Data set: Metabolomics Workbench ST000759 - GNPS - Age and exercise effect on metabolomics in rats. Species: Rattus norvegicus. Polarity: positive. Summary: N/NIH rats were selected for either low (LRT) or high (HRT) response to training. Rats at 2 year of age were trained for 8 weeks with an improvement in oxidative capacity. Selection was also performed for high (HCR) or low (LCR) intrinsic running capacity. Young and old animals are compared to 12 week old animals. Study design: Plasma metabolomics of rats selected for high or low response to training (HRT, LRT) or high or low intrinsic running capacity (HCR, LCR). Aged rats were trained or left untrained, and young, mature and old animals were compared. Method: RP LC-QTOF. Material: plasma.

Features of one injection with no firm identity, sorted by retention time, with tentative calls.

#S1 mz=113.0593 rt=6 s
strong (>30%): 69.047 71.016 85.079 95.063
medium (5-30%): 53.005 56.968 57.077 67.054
Ion formula probably C6H9O2+. This scan alone may not settle the call.

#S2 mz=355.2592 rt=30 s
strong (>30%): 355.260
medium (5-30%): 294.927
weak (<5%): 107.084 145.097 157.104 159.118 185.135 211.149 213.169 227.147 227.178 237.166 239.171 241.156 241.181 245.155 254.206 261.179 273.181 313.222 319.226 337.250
Losses from the precursor: H2O to 337.250.

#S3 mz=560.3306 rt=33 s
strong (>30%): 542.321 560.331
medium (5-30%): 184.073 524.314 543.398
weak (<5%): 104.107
Losses from the precursor: H2O to 542.321. Candidate ion formulas, none certain: C28H51NO8P+ 0.68; C30H46N3O7+ 0.22. The first would be C28H50NO8P as [M+H]+. If C28H51NO8P+: peaks explained: 542.321 C28H49NO7P+, 524.314 C28H47NO6P+, 184.073 C5H15NO4P+.

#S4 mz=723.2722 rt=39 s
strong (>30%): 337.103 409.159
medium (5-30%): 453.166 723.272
Candidate ion formulas, none certain: C35H48O14P+ 0.08.

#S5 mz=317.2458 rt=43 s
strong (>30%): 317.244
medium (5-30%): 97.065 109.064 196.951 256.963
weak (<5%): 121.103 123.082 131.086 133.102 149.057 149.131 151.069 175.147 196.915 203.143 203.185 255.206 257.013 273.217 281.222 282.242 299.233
Low-mass fragments fit 97.065 C6H9O+.

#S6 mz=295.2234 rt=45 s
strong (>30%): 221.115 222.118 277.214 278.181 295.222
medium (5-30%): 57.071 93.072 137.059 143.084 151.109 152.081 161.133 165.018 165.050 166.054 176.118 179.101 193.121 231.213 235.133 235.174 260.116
Losses from the precursor: H2O to 277.214. Low-mass fragments fit 57.071 C4H9+.

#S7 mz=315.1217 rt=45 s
strong (>30%): 149.058 [C9H9O2+ loss of C9H10O3] 298.242
medium (5-30%): 88.113 97.065 [C6H9O+] 105.031 109.062 121.102 [C9H13+ loss of C9H6O5] 134.989 135.121 173.091 187.110 [C13H15O+ loss of C5H4O4] 214.149 215.179 253.204 256.126 256.963 279.222 280.237 297.215 298.186
weak (<5%): 98.980 173.129
Ion formula probably C18H19O5+. (p = 0.56).
Possible structures for C18H18O5 [M+H]+ (probability): Diethylene glycol dibenzoate, O=C(OCCOCCOC(=O)c1ccccc1)c1ccccc1: 0.47; not listed: 0.53

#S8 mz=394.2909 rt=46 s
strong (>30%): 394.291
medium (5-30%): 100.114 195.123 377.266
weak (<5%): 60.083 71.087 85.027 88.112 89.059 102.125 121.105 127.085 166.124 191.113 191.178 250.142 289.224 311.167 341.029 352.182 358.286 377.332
Losses from the precursor: NH3 to 377.266. Low-mass fragments fit 89.059 C4H9O2+, 88.112 C5H14N+.

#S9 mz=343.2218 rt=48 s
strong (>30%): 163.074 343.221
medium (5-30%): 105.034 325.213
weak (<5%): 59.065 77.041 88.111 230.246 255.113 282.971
Candidate ion formulas, none certain: C17H31N2O5+ 0.54. The first would be C17H30N2O5 as [M+H]+. If C17H31N2O5+: fragments: 325.213 C17H29N2O4+, 163.074 C10H11O2+, 105.034 C7H5O+.

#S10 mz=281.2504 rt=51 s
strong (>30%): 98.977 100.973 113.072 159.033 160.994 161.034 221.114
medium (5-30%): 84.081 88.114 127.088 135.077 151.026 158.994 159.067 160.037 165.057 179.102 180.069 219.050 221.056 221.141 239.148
Unassigned.

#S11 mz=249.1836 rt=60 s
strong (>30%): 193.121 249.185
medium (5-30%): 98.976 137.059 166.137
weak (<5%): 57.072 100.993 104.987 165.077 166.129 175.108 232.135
Losses from the precursor: C4H8 to 193.121. Candidate ion formulas, none certain: C16H25O2+ 0.37.

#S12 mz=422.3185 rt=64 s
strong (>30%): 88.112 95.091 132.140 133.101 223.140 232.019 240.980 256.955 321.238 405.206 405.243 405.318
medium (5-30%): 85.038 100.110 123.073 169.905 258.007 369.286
Low-mass fragments fit 133.101 C10H13+, 88.112 C5H14N+.

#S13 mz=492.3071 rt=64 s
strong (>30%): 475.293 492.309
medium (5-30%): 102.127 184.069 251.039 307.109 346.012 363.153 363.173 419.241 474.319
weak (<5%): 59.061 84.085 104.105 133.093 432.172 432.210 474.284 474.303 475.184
Low-mass fragments fit 102.127 C6H16N+, 59.061 C2H7N2+.

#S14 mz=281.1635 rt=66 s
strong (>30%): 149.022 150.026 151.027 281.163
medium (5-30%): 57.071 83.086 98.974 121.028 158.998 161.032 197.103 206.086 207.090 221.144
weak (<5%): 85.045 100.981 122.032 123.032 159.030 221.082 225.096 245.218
Low-mass fragments fit 83.086 C6H11+, 57.071 C4H9+.

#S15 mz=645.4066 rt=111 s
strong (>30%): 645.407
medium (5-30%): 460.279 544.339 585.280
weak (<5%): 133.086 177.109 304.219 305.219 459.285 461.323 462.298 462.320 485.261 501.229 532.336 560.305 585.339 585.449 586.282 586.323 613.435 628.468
No confident match or formula.
